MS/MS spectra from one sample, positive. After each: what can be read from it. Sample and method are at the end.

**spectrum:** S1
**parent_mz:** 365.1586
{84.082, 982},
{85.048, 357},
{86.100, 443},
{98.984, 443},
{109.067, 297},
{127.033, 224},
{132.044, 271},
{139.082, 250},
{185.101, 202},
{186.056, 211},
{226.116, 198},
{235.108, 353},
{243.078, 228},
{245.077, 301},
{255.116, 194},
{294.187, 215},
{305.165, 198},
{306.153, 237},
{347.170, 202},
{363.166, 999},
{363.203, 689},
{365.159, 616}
Small ions: 84.082 C5H10N+. tR 146 s.

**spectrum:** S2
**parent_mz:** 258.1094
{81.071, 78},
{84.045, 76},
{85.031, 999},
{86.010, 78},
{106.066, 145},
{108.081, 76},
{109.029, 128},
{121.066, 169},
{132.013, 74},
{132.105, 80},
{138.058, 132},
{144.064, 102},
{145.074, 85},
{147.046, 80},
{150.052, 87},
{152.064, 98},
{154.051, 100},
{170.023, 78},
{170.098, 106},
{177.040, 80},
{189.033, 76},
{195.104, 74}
Small ions: 108.081 C7H10N+, 106.066 C7H8N+, 84.045 C4H6NO+, 81.071 C6H9+. tR 146 s.

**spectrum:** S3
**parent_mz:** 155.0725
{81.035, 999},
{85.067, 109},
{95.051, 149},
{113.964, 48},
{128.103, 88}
Precursor loses C2H4O2 to 95.051. Small ions: 95.051 C6H7O+, 81.035 C5H5O+. tR 148 s.

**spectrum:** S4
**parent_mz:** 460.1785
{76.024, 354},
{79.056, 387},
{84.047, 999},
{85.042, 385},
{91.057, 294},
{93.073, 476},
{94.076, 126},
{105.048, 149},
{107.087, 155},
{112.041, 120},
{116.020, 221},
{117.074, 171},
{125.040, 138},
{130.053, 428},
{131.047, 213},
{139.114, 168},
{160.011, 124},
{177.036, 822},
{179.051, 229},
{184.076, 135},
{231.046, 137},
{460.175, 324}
Tentative composition C19H30N3O8S+. tR 152 s.
Peak formulas, by exact mass: 91.057 C4H11S+; 105.048 C3H9N2S+; 107.087 C8H11+; 112.041 C5H6NO2+; 117.074 C6H13S+; 460.175 C19H30N3O8S+ precursor
Possible structures for C19H29N3O8S [M+H]+ (probability): 10% CCC=CC=CC(CC(=O)O)SCC(NC(=O)CCC(N)C(=O)O)C(=O)NCC(=O)O (in silico); 90% something else

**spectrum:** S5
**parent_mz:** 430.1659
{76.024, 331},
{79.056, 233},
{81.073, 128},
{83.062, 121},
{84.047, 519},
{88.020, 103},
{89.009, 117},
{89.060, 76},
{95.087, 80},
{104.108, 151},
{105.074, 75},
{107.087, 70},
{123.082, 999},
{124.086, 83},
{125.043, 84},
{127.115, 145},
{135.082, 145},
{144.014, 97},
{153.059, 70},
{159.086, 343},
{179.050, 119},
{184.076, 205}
Tentative composition C18H28N3O7S+. tR 154 s.

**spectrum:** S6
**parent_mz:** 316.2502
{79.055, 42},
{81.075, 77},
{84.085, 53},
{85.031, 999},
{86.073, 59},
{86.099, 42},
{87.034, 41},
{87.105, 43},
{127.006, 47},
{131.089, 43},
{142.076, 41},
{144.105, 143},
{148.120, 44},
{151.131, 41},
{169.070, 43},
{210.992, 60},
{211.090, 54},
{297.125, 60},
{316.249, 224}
Tentative composition C17H34NO4+. Some main peaks are unassigned, so the spectrum may be mixed. tR 173 s.

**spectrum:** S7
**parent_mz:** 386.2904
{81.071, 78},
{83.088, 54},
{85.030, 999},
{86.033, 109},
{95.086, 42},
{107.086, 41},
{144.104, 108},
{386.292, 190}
Tentative composition C21H40NO5+. This scan alone may not settle the call. Some main peaks are unassigned, so the spectrum may be mixed. tR 181 s.

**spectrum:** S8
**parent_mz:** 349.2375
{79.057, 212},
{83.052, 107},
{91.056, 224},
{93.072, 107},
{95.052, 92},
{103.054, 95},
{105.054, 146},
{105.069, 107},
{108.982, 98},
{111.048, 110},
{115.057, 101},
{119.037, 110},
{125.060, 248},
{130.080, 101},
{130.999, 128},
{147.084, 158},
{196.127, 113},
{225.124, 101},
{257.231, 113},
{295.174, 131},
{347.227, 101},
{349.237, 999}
Tentative composition C21H33O4+. tR 220 s.

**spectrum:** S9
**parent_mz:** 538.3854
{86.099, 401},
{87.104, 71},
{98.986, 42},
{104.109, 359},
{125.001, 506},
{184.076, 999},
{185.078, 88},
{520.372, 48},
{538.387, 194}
Tentatively the lipid LPC 19:0 (C27H56NO7P, [M+H]+). tR 229 s.
Peak formulas, by exact mass: 125.001 C2H6O4P+; 184.076 C12H10NO+; 520.372 C27H55NO6P+ loss of H2O; 538.387 C27H57NO7P+ precursor

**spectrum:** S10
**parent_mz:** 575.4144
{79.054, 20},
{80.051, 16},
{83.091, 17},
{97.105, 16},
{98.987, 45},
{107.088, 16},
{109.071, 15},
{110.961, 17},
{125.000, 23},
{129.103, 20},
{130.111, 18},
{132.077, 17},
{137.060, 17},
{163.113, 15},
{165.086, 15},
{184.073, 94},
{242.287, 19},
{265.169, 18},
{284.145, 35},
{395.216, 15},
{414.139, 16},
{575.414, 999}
Small ions: 80.051 C5H6N+. tR 236 s.

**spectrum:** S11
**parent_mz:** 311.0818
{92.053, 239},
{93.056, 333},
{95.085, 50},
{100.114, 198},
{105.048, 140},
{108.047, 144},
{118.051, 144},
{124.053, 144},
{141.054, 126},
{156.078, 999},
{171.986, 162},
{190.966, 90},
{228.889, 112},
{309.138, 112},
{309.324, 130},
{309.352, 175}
Likely Sulfadimethoxine, COc1cc(NS(=O)(=O)c2ccc(N)cc2)nc(OC)n1 (C12H14N4O4S, [M+H]+). tR 292 s.
Peak formulas, by exact mass: 92.053 C3H10NS+; 93.056 C3H9O3+; 95.085 C7H11+; 105.048 C3H9N2S+; 108.047 C3H10NOS+; 118.051 C4H8NO3+ loss of C8H7N3OS; 141.054 C7H9O3+ loss of C5H6N4OS
Possible structures for C12H14N4O4S [M+H]+ (probability): 84% Sulfadimethoxine, COc1cc(NS(=O)(=O)c2ccc(N)cc2)nc(OC)n1; 3% sulphamoprine, COc1cc(OC)nc(NS(=O)(=O)c2ccc(N)cc2)n1; 13% something else

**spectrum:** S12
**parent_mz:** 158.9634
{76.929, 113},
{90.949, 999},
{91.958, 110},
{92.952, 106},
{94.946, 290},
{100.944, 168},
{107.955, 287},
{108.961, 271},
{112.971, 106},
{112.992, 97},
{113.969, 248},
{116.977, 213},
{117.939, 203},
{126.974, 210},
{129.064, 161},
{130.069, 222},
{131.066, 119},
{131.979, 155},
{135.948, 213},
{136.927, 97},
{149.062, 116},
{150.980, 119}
Likely inorganic or metal-containing ion. This scan alone may not settle the call. tR 416 s.

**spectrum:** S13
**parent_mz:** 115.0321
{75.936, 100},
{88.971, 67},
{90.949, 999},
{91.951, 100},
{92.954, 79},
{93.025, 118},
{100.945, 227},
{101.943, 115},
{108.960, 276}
Likely inorganic or metal-containing ion. tR 416 s.

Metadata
Species: Mus musculus
Acquired on: maXis
Health: acute Trypanosoma cruzi infection (Chagas disease)
Material: heart tissue
Data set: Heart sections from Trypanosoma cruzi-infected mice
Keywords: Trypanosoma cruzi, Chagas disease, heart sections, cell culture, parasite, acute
